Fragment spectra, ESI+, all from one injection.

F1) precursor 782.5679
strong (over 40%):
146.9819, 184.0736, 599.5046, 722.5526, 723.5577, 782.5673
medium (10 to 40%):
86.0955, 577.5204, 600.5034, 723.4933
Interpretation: Likely formula C42H82NO8P ([M+Na]+, ion C42H82NNaO8P+). RT = 11.0 min.
Annotated peaks: 86.0955 C5H12N+; 146.9819 C2H5NaO4P+; 577.5204 C37H69O4+; 599.5046 C39H67O4+; 723.4933 C39H73NaO8P+ loss of C3H9N; 723.5577 C42H78NO6P+•; 782.5673 C42H82NNaO8P+ precursor

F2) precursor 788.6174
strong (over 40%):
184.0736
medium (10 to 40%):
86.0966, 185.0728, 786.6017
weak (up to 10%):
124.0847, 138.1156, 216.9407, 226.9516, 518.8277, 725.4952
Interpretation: Probably PC 36:1, C44H86NO8P, as [M+H]+. RT = 11.7 min.
Annotated peaks: 86.0966 C5H12N+

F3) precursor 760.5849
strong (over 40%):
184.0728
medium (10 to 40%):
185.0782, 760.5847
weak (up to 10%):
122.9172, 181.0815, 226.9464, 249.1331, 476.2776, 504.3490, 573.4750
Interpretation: Probably PC 34:1, C42H82NO8P, as [M+H]+. RT = 11.9 min.
Annotated peaks: 476.2776 C23H43NO7P+; 760.5847 C42H83NO8P+ precursor

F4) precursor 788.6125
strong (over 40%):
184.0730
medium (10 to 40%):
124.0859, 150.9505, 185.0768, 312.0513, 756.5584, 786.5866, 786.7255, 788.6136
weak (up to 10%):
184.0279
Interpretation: Likely formula C44H86NO8P ([M+H]+, ion C44H87NO8P+). RT = 12.1 min

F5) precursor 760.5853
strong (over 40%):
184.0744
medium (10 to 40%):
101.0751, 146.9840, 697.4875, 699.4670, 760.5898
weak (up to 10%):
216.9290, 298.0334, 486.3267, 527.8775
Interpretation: Composition C42H83NO8P+; not identified further. RT = 12.3 min

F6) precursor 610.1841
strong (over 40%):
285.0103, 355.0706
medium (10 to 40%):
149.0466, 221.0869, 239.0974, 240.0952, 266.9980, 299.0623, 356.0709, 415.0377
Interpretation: Reads as siloxane background ion. This scan alone may not settle the call. RT = 12.6 min

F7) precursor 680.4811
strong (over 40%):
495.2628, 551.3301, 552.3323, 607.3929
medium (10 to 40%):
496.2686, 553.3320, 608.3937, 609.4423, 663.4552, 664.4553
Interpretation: Tentative composition C42H67NO4P+. RT = 12.9 min

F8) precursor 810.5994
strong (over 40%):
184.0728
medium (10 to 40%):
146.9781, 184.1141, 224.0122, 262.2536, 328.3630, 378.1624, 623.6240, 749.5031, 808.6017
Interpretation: Probably PC 38:4, C46H84NO8P, as [M+H]+. RT = 13.4 min

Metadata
Species: Homo sapiens
Acquired on: maXis
Study design: Demo dataset showing detection of Pseudomonas aeruginosa metabolites in a cystic fibrosis sputum sample. Sputum is compared with pure bacterial cultures of P. aeruginosa and S. aureus and a blank.
Sample metadata: material: cystic fibrosis sputum
Title: Microbial Demo Data ASM 2017
Keywords: P. aeruginosa
Accession: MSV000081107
